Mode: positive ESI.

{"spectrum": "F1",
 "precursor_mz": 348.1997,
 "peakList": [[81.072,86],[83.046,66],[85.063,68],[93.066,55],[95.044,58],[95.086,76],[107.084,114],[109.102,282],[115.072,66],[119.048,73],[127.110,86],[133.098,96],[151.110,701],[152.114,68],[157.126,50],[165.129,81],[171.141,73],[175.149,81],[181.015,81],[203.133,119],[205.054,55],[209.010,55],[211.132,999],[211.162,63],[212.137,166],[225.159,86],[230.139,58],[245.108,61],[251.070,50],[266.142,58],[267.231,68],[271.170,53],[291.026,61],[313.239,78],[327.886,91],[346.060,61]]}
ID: Ion formula C16H30NO7+; adduct and structure open. This scan alone may not settle the call. Estimated probability 0.93. Elutes at 254 s.
Fragment ions: 230.139 C11H20NO4+ (C5H10O3 lost); 211.132 C12H19O3+ (C4H11NO4 lost); 175.149 C13H19+ (C3H11NO7 lost); 119.048 C8H7O+; 109.102 C8H13+; 107.084 C8H11+; 95.086 C7H11+
Structure candidates for C16H26O7 [M+NH4]+, most likely first: 14% Picrocrocin, CC1=C(C=O)C(C)(C)CC(OC2OC(CO)C(O)C(O)C2O)C1; 9% 4,5-Epoxy-p-menth-1-en-3-ol 3-glucoside, CC1=CC(OC2OC(CO)C(O)C(O)C2O)C2(C(C)C)OC2C1; 5% p-Mentha-1,8-diene-6,7-diol 7-glucoside, C=C(C)C1CC=C(COC2OC(CO)C(O)C(O)C2O)C(O)C1; 72% not listed

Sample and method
Species: Homo sapiens
Acquired on: maXis impact HD
Sample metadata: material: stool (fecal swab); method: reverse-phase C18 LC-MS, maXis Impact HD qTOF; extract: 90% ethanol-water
Project: American Gut Phase 1 - Metabolomics
Keywords: human, stool, fecal, metabolome
MassIVE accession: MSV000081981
